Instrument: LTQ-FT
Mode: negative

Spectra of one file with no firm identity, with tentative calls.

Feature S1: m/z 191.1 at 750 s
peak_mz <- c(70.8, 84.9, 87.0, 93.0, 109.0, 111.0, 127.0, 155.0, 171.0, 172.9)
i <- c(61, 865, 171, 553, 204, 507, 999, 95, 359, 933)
Tentative composition C7H11O6-. This spectrum alone may not be enough to confirm it.

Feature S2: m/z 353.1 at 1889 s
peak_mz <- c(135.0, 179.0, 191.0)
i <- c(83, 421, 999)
Tentative composition C16H17O9-. This spectrum alone may not be enough to confirm it.

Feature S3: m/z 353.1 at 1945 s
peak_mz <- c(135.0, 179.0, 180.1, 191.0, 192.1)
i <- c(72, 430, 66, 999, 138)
Tentative composition C16H17O9-. This spectrum alone may not be enough to confirm it.

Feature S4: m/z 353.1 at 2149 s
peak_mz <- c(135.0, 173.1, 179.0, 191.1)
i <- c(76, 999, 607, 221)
Tentative composition C16H17O9-. This spectrum alone may not be enough to confirm it.
Ranked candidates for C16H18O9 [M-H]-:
  42% Chlorogenic Acid, O=C(C=Cc1ccc(O)c(O)c1)OC1CC(O)(C(=O)O)CC(O)C1O
  58% something else

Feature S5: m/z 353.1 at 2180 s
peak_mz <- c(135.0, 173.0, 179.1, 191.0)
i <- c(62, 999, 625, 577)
Tentative composition C16H17O9-. This spectrum alone may not be enough to confirm it.
